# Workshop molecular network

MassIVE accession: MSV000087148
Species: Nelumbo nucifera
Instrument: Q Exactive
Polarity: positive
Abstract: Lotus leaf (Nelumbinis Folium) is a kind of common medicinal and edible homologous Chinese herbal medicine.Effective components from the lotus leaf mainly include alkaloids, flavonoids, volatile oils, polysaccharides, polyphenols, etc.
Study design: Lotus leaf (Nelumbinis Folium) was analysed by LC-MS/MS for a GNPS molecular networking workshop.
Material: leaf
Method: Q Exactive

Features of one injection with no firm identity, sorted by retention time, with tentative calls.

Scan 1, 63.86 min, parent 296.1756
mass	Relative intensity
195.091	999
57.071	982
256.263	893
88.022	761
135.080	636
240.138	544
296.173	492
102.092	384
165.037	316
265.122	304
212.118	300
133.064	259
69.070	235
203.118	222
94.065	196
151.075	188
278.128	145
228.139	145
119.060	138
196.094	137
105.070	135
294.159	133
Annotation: Ion C18H22N3O+, likely [M+H]+ of C18H21N3O; structure open. Estimated probability 0.82.
Ranked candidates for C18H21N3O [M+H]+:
CC(C)(C)C(=O)NC(=Nc1ccccc1)Nc1ccccc1 (in silico): 0.16
other: 0.84
Peak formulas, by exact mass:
296.173: C18H22N3O+ (precursor)
240.138: C16H18NO+ (loss of C2H4N2)
228.139: C15H18NO+ (loss of C3H4N2)
212.118: C13H14N3+ (loss of C5H8O)
203.118: C12H15N2O+ (loss of C6H7N)
195.091: C13H11N2+
151.075: C7H9N3O+•
135.080: C9H11O+
133.064: C9H9O+
119.060: C7H7N2+
105.070: C8H9+
102.092: C5H12NO+
94.065: C6H8N+
69.070: C5H9+
57.071: C4H9+

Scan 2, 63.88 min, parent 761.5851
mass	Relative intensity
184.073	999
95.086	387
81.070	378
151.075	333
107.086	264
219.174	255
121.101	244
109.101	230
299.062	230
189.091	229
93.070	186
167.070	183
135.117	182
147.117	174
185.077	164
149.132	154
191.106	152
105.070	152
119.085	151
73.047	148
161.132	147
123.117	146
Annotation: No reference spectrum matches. Formula: undetermined. By mass alone: 149.132 C11H17+, 147.117 C11H15+, 135.117 C10H15+, 123.117 C9H15+, 121.101 C9H13+, 119.085 C9H11+, 109.101 C8H13+, 107.086 C8H11+, 105.070 C8H9+, 95.086 C7H11+, 93.070 C7H9+, 81.070 C6H9+.

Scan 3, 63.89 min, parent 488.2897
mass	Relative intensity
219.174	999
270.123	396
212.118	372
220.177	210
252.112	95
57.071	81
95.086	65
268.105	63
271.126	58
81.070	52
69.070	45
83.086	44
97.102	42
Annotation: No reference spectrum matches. Formula: undetermined. By mass alone: 95.086 C7H11+, 81.070 C6H9+.

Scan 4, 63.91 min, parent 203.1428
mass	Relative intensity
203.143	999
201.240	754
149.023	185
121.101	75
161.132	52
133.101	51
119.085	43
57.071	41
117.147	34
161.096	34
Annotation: Ion formula probably C14H19O+.

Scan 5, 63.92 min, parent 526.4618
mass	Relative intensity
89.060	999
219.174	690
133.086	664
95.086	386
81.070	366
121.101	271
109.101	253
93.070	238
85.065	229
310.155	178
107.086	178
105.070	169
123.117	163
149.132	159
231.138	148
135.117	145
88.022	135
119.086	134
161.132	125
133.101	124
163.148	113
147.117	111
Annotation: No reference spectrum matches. Formula: undetermined. By mass alone: 149.132 C11H17+, 147.117 C11H15+, 135.117 C10H15+, 133.086 C6H13O3+, 123.117 C9H15+, 121.101 C9H13+, 119.086 C9H11+, 109.101 C8H13+, 107.086 C8H11+, 105.070 C8H9+, 95.086 C7H11+, 93.070 C7H9+, 89.060 C4H9O2+, 85.065 C5H9O+, 81.070 C6H9+.

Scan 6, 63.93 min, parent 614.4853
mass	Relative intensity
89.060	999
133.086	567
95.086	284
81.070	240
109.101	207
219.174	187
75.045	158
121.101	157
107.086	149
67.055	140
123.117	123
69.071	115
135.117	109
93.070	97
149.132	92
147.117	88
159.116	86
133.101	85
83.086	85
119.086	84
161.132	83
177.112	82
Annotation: Ion formula probably C39H65O5+. What was isolated is the M+1 isotope of that ion. Estimated probability 0.70.

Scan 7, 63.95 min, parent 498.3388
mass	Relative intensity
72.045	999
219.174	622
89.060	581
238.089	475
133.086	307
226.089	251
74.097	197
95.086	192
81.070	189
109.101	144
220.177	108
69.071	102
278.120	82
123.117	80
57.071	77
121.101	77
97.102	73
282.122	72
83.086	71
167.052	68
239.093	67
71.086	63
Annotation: Ion formula probably C31H48NO2S+. Estimated probability 0.52.
Peak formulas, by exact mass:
238.089: C12H16NO2S+
219.174: C15H23O+
167.052: C9H11OS+
123.117: C9H15+
121.101: C9H13+
109.101: C8H13+
97.102: C7H13+
95.086: C7H11+
83.086: C6H11+
81.070: C6H9+
74.097: C4H12N+
72.045: C3H6NO+
71.086: C5H11+
69.071: C5H9+
57.071: C4H9+

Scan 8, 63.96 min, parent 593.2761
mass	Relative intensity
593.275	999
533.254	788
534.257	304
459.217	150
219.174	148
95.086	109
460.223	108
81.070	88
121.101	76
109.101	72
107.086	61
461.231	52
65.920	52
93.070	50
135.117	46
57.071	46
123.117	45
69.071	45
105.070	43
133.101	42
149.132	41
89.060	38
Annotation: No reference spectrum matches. Formula: undetermined. By mass alone: 149.132 C11H17+, 135.117 C10H15+, 123.117 C9H15+, 121.101 C9H13+, 109.101 C8H13+, 107.086 C8H11+, 105.070 C8H9+, 95.086 C7H11+, 93.070 C7H9+, 81.070 C6H9+.

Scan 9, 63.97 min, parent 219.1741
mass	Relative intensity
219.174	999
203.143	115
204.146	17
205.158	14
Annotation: Ion C15H23O+, likely [M+H]+ of C15H22O; structure open. Estimated probability 0.79.
Peak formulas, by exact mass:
219.174: C15H23O+ (precursor)
205.158: C14H21O+ (loss of CH2)
203.143: C14H19O+ (loss of CH4)

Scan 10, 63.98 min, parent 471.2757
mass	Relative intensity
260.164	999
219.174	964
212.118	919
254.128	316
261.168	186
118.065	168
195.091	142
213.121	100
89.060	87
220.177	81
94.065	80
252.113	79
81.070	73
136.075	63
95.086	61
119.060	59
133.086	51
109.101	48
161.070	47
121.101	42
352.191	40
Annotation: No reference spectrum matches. Formula: undetermined. By mass alone: 136.075 C8H10NO+, 133.086 C6H13O3+, 119.060 C7H7N2+, 118.065 C8H8N+, 95.086 C7H11+, 94.065 C6H8N+, 89.060 C4H9O2+, 81.070 C6H9+.

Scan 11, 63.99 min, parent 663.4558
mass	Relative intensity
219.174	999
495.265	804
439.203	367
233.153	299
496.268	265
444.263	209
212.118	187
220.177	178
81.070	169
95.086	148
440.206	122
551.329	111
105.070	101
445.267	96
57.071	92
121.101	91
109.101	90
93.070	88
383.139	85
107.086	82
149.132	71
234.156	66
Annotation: [M+H]+ of C42H63O4P; best candidate, uncertain: Tris(2,4-di-tert-butylphenyl)phosphate, CC(C)(C)c1ccc(OP(=O)(Oc2ccc(C(C)(C)C)cc2C(C)(C)C)Oc2ccc(C(C)(C)C)cc2C(C)(C)C)c(C(C)(C)C)c1. This scan alone may not settle the call. Estimated probability 0.56.
Ranked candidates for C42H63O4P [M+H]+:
Tris(2,4-di-tert-butylphenyl)phosphate, CC(C)(C)c1ccc(OP(=O)(Oc2ccc(C(C)(C)C)cc2C(C)(C)C)Oc2ccc(C(C)(C)C)cc2C(C)(C)C)c(C(C)(C)C)c1: 0.56
other: 0.44
Peak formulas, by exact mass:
551.329: C34H48O4P+
495.265: C30H40O4P+
439.203: C26H32O4P+
219.174: C15H23O+
149.132: C11H17+
121.101: C9H13+
109.101: C8H13+
107.086: C8H11+
105.070: C8H9+
95.086: C7H11+
93.070: C7H9+
81.070: C6H9+
57.071: C4H9+

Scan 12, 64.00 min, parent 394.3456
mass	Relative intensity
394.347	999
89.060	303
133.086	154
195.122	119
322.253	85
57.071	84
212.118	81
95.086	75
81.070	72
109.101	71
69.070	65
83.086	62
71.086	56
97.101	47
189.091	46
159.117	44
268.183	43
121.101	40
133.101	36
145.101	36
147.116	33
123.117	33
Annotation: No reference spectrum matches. Formula: undetermined. By mass alone: 159.117 C12H15+, 145.101 C11H13+, 133.086 C6H13O3+, 123.117 C9H15+, 121.101 C9H13+, 109.101 C8H13+, 97.101 C7H13+, 95.086 C7H11+, 89.060 C4H9O2+, 83.086 C6H11+, 81.070 C6H9+.

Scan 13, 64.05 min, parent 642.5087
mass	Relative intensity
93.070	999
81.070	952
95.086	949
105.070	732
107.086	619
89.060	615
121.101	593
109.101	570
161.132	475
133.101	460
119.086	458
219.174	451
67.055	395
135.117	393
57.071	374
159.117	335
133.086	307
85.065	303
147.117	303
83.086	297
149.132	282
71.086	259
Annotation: Ion formula probably C40H68NO5+. Estimated probability 0.65.
Peak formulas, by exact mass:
219.174: C15H23O+
161.132: C12H17+
159.117: C12H15+
149.132: C11H17+
147.117: C11H15+
135.117: C10H15+
133.101: C10H13+
121.101: C9H13+
119.086: C9H11+
109.101: C8H13+
107.086: C8H11+
105.070: C8H9+
95.086: C7H11+
93.070: C7H9+
85.065: C5H9O+
83.086: C6H11+
81.070: C6H9+
71.086: C5H11+
67.055: C5H7+
57.071: C4H9+

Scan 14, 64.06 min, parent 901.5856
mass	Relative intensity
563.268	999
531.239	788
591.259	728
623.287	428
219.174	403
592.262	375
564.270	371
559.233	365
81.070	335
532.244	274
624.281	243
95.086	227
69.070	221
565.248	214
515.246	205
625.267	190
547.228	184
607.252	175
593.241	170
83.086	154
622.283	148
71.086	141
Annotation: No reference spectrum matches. Formula: undetermined. By mass alone: 95.086 C7H11+, 83.086 C6H11+, 81.070 C6H9+, 71.086 C5H11+, 69.070 C5H9+.

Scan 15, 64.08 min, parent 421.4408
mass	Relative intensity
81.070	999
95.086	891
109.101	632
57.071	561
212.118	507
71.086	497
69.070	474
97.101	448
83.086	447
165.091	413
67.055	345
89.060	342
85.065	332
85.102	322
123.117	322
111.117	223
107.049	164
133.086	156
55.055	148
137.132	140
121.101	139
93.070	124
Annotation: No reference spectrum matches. Formula: undetermined. By mass alone: 137.132 C10H17+, 133.086 C6H13O3+, 123.117 C9H15+, 121.101 C9H13+, 111.117 C8H15+, 109.101 C8H13+, 107.049 C7H7O+, 97.101 C7H13+, 95.086 C7H11+, 93.070 C7H9+, 89.060 C4H9O2+, 85.102 C6H13+, 85.065 C5H9O+, 83.086 C6H11+, 81.070 C6H9+, 71.086 C5H11+.

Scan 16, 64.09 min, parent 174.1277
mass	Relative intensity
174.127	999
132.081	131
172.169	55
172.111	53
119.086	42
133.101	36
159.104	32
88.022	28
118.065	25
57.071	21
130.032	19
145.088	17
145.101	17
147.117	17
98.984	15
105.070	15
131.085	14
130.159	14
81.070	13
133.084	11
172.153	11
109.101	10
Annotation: Ion C12H16N+, likely [M+H]+ of C12H15N; structure open. Estimated probability 0.73.
Peak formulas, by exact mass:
174.127: C12H16N+ (precursor)
159.104: C11H13N+•
147.117: C11H15+ (loss of HCN)
145.101: C11H13+ (loss of CH3N)
145.088: C10H11N+•
133.101: C10H13+ (loss of C2H3N)
132.081: C9H10N+ (loss of C3H6)
131.085: C10H11+ (loss of C2H5N)
119.086: C9H11+ (loss of C3H5N)
118.065: C8H8N+ (loss of C4H8)
109.101: C8H13+ (loss of C4H3N)
105.070: C8H9+ (loss of C4H7N)
81.070: C6H9+ (loss of C6H7N)
57.071: C4H9+

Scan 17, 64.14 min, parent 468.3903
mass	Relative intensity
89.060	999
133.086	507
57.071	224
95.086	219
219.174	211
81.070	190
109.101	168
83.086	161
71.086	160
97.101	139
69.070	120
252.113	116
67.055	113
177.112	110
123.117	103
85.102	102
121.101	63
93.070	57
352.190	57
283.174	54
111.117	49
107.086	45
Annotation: Ion C24H54NO7+, likely [M+NH4]+ of C24H50O7; structure open. Estimated probability 0.72.
Ranked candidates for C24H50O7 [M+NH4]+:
Hexaethylene glycol monododecyl ether, CCCCCCCCCCCCOCCOCCOCCOCCOCCOCCO: 0.30
other: 0.70
Peak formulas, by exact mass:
219.174: C15H23O+
123.117: C9H15+
121.101: C9H13+
111.117: C8H15+
109.101: C8H13+
107.086: C8H11+
97.101: C7H13+
95.086: C7H11+
93.070: C7H9+
85.102: C6H13+
83.086: C6H11+
81.070: C6H9+
71.086: C5H11+
69.070: C5H9+
67.055: C5H7+
57.071: C4H9+

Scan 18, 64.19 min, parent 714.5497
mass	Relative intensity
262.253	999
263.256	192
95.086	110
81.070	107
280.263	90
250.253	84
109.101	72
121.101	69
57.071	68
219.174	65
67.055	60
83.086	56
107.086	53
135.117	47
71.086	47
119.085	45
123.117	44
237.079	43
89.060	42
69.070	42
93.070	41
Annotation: A weak lead: HexCer 34:2;O3, C40H75NO9, [M+H]+. Estimated probability 0.66.
Peak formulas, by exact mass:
280.263: C18H34NO+
262.253: C18H32N+
250.253: C17H32N+
219.174: C15H23O+
135.117: C10H15+
123.117: C9H15+
121.101: C9H13+
119.085: C9H11+
109.101: C8H13+
107.086: C8H11+
95.086: C7H11+
93.070: C7H9+
83.086: C6H11+
81.070: C6H9+
71.086: C5H11+
69.070: C5H9+
67.055: C5H7+
57.071: C4H9+

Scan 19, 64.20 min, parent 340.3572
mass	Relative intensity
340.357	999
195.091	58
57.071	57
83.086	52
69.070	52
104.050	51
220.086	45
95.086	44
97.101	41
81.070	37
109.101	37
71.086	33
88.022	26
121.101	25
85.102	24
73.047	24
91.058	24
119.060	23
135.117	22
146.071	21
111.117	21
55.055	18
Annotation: Ion formula probably C22H46NO+. Estimated probability 0.69.
Peak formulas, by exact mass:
340.357: C22H46NO+ (precursor)
135.117: C10H15+
121.101: C9H13+
111.117: C8H15+
109.101: C8H13+
97.101: C7H13+
95.086: C7H11+
85.102: C6H13+
83.086: C6H11+
81.070: C6H9+
71.086: C5H11+
69.070: C5H9+
57.071: C4H9+
55.055: C4H7+

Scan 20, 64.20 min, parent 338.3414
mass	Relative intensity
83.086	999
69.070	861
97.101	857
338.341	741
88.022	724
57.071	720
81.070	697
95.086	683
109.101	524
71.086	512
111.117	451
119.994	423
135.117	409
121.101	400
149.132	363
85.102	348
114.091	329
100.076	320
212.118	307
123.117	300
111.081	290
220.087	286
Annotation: Likely the lipid FA 22:1 amide (C22H43NO, [M+H]+). Estimated probability 0.83.
Peak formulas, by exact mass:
338.341: C22H44NO+ (precursor)
149.132: C11H17+
135.117: C10H15+
123.117: C9H15+
121.101: C9H13+
114.091: C6H12NO+
111.117: C8H15+
111.081: C7H11O+
109.101: C8H13+
100.076: C5H10NO+
97.101: C7H13+
95.086: C7H11+
85.102: C6H13+
83.086: C6H11+
81.070: C6H9+
71.086: C5H11+
69.070: C5H9+
57.071: C4H9+

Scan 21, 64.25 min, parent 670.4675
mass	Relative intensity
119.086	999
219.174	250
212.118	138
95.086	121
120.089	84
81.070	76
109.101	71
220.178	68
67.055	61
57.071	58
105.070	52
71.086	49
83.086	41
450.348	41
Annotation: Ion formula probably C40H64NO7+. Estimated probability 0.58.
Peak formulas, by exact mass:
219.174: C15H23O+
119.086: C9H11+
109.101: C8H13+
105.070: C8H9+
95.086: C7H11+
83.086: C6H11+
81.070: C6H9+
71.086: C5H11+
67.055: C5H7+
57.071: C4H9+

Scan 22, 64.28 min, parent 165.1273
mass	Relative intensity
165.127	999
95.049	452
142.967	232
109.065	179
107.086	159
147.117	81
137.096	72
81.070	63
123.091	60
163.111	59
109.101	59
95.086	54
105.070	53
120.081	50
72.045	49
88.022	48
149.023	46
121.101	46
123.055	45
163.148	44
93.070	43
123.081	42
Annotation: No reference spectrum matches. Formula: undetermined. Precursor loses H2O to 147.117, C2H4 to 137.096, C4H8 to 109.065. By mass alone: 147.117 C11H15+, 137.096 C9H13O+, 123.091 C7H11N2+, 123.081 C8H11O+, 121.101 C9H13+, 120.081 C8H10N+, 109.101 C8H13+, 109.065 C7H9O+, 107.086 C8H11+, 105.070 C8H9+, 95.086 C7H11+, 95.049 C6H7O+, 93.070 C7H9+, 81.070 C6H9+.
